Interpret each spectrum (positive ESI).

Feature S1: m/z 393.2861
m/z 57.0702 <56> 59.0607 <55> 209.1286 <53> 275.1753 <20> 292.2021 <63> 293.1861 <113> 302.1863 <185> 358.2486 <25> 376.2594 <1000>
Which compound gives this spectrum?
Tentatively CC(C)(C)C(=O)Nc1cc(NC(=O)C(C)(C)C)cc(NC(=O)C(C)(C)C)c1 (C21H33N3O3, [M+NH4]+). Confidence 0.65. RT = 154 s.
Assigned peaks: 57.0702 C4H9+; 59.0607 C2H7N2+; 209.1286 C11H17N2O2+; 292.2021 C16H26N3O2+; 293.1861 C16H25N2O3+; 376.2594 C21H34N3O3+
Possible structures for C21H33N3O3 [M+NH4]+ (probability): CC(C)(C)C(=O)Nc1cc(NC(=O)C(C)(C)C)cc(NC(=O)C(C)(C)C)c1, p=65%; N-[3,5-bis(2-methylbutanoylamino)phenyl]-2-methylbutanamide, CCC(C)C(=O)Nc1cc(NC(=O)C(C)CC)cc(NC(=O)C(C)CC)c1, p=5%; something else, p=30%

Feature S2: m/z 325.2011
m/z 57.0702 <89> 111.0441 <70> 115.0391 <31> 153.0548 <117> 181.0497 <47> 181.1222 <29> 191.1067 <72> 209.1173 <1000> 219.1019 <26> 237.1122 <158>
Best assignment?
Ion C18H29O5+, likely [M+H]+ of C18H28O5; structure open. Confidence 0.82. RT = 154 s.
Assigned peaks: 57.0702 C4H9+; 111.0441 C6H7O2+; 153.0548 C8H9O3+; 181.0497 C9H9O4+; 191.1067 C12H15O2+; 209.1173 C12H17O3+; 237.1122 C13H17O4+

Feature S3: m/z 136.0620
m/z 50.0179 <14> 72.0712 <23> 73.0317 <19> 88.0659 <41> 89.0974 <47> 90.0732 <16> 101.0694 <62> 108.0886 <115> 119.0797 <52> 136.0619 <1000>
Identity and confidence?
Ion formula probably C5H6N5+. RT = 161 s

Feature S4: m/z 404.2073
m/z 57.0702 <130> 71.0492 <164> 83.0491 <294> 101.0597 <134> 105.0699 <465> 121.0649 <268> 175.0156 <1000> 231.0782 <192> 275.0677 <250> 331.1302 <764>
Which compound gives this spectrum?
Ion formula probably C22H30NO6+. Some main peaks are unassigned, so the spectrum may be mixed. RT = 165 s

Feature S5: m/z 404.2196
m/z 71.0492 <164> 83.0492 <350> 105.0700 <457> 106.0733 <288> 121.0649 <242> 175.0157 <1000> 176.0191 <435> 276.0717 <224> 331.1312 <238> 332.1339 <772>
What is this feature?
Small ions: 121.0649 C8H9O+, 105.0700 C8H9+, 83.0492 C5H7O+, 71.0492 C4H7O+. No formula scored well. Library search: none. RT = 165 s

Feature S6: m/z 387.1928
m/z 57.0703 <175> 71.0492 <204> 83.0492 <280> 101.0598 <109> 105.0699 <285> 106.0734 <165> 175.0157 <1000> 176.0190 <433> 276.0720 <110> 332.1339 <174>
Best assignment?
Ion formula probably C21H27N2O5+. A better scan would help confirm this. RT = 167 s

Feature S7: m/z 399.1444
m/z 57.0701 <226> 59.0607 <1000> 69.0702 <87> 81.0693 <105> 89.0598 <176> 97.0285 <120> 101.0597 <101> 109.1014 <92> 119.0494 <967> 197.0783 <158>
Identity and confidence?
Small ions: 109.1014 C8H13+, 101.0597 C5H9O2+, 97.0285 C5H5O2+, 89.0598 C4H9O2+, 69.0702 C5H9+, 59.0607 C2H7N2+, 57.0701 C4H9+. Possible markers: 89.0598 (polyethylene glycol unit). Formula candidates: C15H23N6O5S+ 0.13. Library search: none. RT = 169 s

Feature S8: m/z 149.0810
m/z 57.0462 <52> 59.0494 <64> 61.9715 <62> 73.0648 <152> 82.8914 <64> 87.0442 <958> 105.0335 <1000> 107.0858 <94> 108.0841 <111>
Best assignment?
Ion C6H13O4+, likely [M+H]+ of C6H12O4; structure open. RT = 171 s

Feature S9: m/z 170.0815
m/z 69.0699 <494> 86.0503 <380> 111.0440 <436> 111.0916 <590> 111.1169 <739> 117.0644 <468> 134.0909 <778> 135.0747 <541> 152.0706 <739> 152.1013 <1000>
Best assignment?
Ion C8H12NO3+, likely [M+H]+ of C8H11NO3; structure open. Some main peaks are unassigned, so the spectrum may be mixed. RT = 171 s

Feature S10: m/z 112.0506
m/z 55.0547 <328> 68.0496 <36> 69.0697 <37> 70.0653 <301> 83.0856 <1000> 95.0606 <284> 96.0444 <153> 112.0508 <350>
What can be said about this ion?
Ion C4H6N3O+, likely [M+H]+ of C4H5N3O; structure open. Some main peaks are unassigned, so the spectrum may be mixed. RT = 173 s

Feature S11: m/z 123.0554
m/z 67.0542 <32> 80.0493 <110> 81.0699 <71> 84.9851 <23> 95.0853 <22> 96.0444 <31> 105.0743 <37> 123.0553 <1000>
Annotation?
Tentatively Nicotinamide, NC(=O)c1cccnc1 (C6H6N2O, [M+H]+). A better scan would help confirm this. Confidence 0.69. RT = 175 s.
Assigned peaks: 67.0542 C5H7+; 80.0493 C5H6N+; 96.0444 C5H6NO+; 123.0553 precursor
Possible structures for C6H6N2O [M+H]+ (probability): Nicotinamide, NC(=O)c1cccnc1, p=69%; Isonicotinamide, NC(=O)c1ccncc1, p=14%; something else, p=17%

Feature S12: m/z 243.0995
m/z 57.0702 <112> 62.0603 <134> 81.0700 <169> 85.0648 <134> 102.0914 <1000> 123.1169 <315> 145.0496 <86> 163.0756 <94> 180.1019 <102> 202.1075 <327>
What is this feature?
Small ions: 145.0496 C6H9O4+, 123.1169 C9H15+, 102.0914 C5H12NO+, 85.0648 C5H9O+, 81.0700 C6H9+, 62.0603 C2H8NO+, 57.0702 C4H9+. No formula scored well. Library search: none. RT = 175 s

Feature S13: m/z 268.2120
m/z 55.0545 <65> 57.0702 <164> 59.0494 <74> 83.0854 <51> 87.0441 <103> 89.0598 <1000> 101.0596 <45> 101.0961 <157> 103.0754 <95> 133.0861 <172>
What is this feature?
Ion formula probably C12H30NO5+. Another ion of the same compound would help confirm this. Confidence 0.84. RT = 177 s.
Assigned peaks: 55.0545 C4H7+; 57.0702 C4H9+; 59.0494 C3H7O+; 83.0854 C6H11+; 87.0441 C4H7O2+; 89.0598 C4H9O2+; 101.0596 C5H9O2+; 101.0961 C6H13O+; 103.0754 C5H11O2+; 133.0861 C6H13O3+

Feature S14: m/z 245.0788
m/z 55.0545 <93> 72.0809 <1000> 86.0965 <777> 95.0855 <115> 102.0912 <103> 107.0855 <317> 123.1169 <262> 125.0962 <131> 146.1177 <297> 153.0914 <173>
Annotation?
Small ions: 153.0914 C9H13O2+, 125.0962 C8H13O+, 107.0855 C8H11+, 102.0912 C5H12NO+, 95.0855 C7H11+, 86.0965 C5H12N+, 72.0809 C4H10N+, 55.0545 C4H7+. Possible markers: 86.0965 (leucine or isoleucine immonium). No formula scored well. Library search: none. RT = 177 s

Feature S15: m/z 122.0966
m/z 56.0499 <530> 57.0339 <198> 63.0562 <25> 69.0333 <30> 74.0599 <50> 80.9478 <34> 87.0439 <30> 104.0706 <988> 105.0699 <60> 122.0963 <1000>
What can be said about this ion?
The ion is C8H12N+. RT = 177 s

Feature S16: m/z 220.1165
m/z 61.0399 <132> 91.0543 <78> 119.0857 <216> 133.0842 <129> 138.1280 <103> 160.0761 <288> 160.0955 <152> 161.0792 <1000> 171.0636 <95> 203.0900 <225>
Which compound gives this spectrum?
Mass differences fit NH3 to 203.0900, C2H4O2 to 160.0955. Small ions: 119.0857 C9H11+, 91.0543 C7H7+. No formula scored well. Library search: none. RT = 177 s

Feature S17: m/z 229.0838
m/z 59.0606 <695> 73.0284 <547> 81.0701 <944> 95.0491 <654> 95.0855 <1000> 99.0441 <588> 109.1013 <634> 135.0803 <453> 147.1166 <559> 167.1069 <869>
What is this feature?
Small ions: 135.0803 C9H11O+, 109.1013 C8H13+, 99.0441 C5H7O2+, 95.0855 C7H11+, 95.0491 C6H7O+, 81.0701 C6H9+, 73.0284 C3H5O2+, 59.0606 C2H7N2+. No formula scored well. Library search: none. RT = 179 s

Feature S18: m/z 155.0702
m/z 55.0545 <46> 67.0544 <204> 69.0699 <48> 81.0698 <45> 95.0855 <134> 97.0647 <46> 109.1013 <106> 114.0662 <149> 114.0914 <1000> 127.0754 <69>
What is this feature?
Ion formula probably C8H11O3+. This spectrum alone may not be enough to confirm it. Some main peaks are unassigned, so the spectrum may be mixed. RT = 179 s

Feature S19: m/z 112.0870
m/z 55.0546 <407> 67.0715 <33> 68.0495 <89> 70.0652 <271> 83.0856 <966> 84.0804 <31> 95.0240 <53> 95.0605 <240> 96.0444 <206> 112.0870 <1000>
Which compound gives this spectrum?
Ion C5H10N3+, likely [M+H]+ of C5H9N3; structure open. RT = 181 s

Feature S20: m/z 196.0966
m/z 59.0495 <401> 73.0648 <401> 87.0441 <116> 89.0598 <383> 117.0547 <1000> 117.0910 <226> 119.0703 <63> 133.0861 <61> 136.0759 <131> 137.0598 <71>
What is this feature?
Tentatively Tyrosine methyl ester, COC(=O)C(N)Cc1ccc(O)cc1 (C10H13NO3, [M+H]+). Confidence 0.64. RT = 185 s.
Assigned peaks: 59.0495 C3H7O+; 73.0648 C4H9O+; 87.0441 C4H7O2+; 89.0598 C4H9O2+; 117.0547 C5H9O3+; 119.0703 C5H11O3+; 136.0759 C8H10NO+; 137.0598 C8H9O2+
Possible structures for C10H13NO3 [M+H]+ (probability): Tyrosine methyl ester, COC(=O)C(N)Cc1ccc(O)cc1, p=64%; something else, p=36%

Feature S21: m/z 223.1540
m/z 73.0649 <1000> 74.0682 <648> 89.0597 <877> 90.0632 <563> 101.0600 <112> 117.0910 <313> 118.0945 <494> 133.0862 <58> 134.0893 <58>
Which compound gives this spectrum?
Tentatively 3,6,9,12-Tetraoxatetradecan-1-ol, CCOCCOCCOCCOCCO (C10H22O5, [M+H]+). Confidence 0.64. RT = 189 s.
Assigned peaks: 73.0649 C4H9O+; 89.0597 C4H9O2+; 101.0600 C5H9O2+; 117.0910 C6H13O2+; 133.0862 C6H13O3+
Possible structures for C10H22O5 [M+H]+ (probability): 3,6,9,12-Tetraoxatetradecan-1-ol, CCOCCOCCOCCOCCO, p=64%; something else, p=36%

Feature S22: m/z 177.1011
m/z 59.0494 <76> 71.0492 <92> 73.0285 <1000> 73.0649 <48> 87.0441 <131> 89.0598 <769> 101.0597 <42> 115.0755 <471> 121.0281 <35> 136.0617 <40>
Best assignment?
Small ions: 115.0755 C6H11O2+, 71.0492 C4H7O+, 59.0494 C3H7O+. No formula scored well. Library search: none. RT = 189 s

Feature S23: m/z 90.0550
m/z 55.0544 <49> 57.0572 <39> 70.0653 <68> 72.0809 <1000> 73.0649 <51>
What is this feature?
The ion is C3H8NO2+. Some main peaks are unassigned, so the spectrum may be mixed. RT = 189 s

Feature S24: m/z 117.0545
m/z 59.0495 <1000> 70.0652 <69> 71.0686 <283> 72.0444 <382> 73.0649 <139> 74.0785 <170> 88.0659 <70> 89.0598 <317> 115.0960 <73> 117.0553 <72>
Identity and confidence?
Ion C5H9O3+, likely [M+H]+ of C5H8O3; structure open. Confidence 0.89. RT = 193 s.
Assigned peaks: 59.0495 C3H7O+; 73.0649 C4H9O+; 89.0598 C4H9O2+; 117.0553 precursor
Possible structures for C5H8O3 [M+H]+ (probability): 6-methyl-1,4-dioxan-2-one, CC1COCC(=O)O1, p=28%; prop-1-enyl 2-hydroxyacetate, CC=COC(=O)CO, p=5%; alpha-Ketoisovaleric acid, CC(C)C(=O)C(=O)O, p=5%; something else, p=62%

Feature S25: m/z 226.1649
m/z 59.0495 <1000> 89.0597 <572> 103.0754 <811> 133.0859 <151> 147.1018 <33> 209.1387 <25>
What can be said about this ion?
Likely COCCOCCOCCOCCO (C9H20O5, [M+NH4]+). Class: Organooxygen compounds. Confidence 0.81. RT = 193 s.
Assigned peaks: 59.0495 C3H7O+; 89.0597 C4H9O2+; 103.0754 C5H11O2+ (piece *CCOCCOC); 133.0859 C6H13O3+
Possible structures for C9H20O5 [M+NH4]+ (probability): COCCOCCOCCOCCO, p=81%; something else, p=19%

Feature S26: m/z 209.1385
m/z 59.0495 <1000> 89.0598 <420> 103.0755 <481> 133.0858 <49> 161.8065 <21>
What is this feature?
Likely COCCOCCOCCOCCO (C9H20O5, [M+H]+). Confidence 0.82. RT = 194 s.
Assigned peaks: 59.0495 C3H7O+; 89.0598 C4H9O2+; 103.0755 C5H11O2+ (piece *CCOCCOC); 133.0858 C6H13O3+
Possible structures for C9H20O5 [M+H]+ (probability): COCCOCCOCCOCCO, p=82%; something else, p=18%

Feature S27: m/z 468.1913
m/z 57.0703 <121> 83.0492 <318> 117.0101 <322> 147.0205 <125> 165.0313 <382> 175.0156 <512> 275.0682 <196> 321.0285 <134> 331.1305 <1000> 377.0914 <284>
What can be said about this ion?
Small ions: 83.0492 C5H7O+, 57.0703 C4H9+. Formula candidates: C19H36NO8P2+ 0.10. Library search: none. RT = 195 s

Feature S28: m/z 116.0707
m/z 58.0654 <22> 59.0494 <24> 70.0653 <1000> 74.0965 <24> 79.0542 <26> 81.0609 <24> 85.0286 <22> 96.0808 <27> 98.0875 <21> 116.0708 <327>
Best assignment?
Likely Proline, O=C(O)C1CCCN1 (C5H9NO2, [M+H]+). Confidence 0.76. RT = 196 s.
Assigned peaks: 70.0653 C4H8N+ pyrrolinium (proline/pyrrolidine immonium); 116.0708 precursor
Possible structures for C5H9NO2 [M+H]+ (probability): Proline, O=C(O)C1CCCN1, p=76%; 2-(prop-1-enylamino)acetic acid, CC=CNCC(=O)O, p=3%; something else, p=21%

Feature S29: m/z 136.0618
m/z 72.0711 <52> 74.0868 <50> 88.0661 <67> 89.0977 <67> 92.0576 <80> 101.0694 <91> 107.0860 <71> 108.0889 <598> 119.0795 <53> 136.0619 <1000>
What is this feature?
Ion formula probably C5H6N5+. A better scan would help confirm this. RT = 200 s

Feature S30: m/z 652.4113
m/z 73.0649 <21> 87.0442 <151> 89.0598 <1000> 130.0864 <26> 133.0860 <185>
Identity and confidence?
Likely HO-PEG14-OH, OCCOCCOCCOCCOCCOCCOCCOCCOCCOCCOCCOCCOCCOCCO (C28H58O15, [M+NH4]+). Confidence 0.86. RT = 202 s.
Assigned peaks: 87.0442 C4H7O2+; 89.0598 C4H9O2+ (piece *CCOCCO); 133.0860 C6H13O3+ (piece *CCOCCOCCO)
Possible structures for C28H58O15 [M+NH4]+ (probability): HO-PEG14-OH, OCCOCCOCCOCCOCCOCCOCCOCCOCCOCCOCCOCCOCCOCCO, p=86%; something else, p=14%

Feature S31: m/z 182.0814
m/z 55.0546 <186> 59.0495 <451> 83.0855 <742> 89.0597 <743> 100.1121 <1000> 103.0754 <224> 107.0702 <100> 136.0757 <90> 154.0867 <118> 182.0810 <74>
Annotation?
The ion is C9H12NO3+. Confidence 0.99. RT = 204 s.
Assigned peaks: 55.0546 C4H7+; 59.0495 C3H7O+; 83.0855 C6H11+; 89.0597 C4H9O2+; 136.0757 C8H10NO+; 154.0867 C8H12NO2+; 182.0810 precursor

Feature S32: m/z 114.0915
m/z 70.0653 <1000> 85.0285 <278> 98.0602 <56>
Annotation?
Ion C6H12NO+, likely [M+H]+ of C6H11NO; structure open. Confidence 0.87. RT = 208 s.
Assigned peaks: 70.0653 C4H8N+; 98.0602 C5H8NO+
Possible structures for C6H11NO [M+H]+ (probability): 2,4,5-trimethyl-2,5-dihydro-1,3-oxazole, CC1=NC(C)OC1C, p=18%; something else, p=82%

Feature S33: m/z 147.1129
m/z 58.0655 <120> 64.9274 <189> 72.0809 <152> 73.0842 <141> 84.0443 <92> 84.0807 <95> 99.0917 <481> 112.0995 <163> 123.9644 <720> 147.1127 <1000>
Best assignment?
The ion is C6H15N2O2+. Confidence 1.00. RT = 210 s.
Assigned peaks: 58.0655 C3H8N+; 72.0809 C4H10N+; 84.0443 C4H6NO+; 84.0807 C5H10N+; 99.0917 C5H11N2+; 147.1127 precursor

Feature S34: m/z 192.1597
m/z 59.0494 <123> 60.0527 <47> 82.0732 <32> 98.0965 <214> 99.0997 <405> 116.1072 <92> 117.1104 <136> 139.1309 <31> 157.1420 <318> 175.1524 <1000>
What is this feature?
The ion is C9H22NO3+. Some main peaks are unassigned, so the spectrum may be mixed. RT = 212 s

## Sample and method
Organism or sample type: Mus musculus
Acquired on: Q Exactive
Run details: method: Q Exactive; 13C6-glucose labelling; material: bone marrow-derived macrophages
Dataset: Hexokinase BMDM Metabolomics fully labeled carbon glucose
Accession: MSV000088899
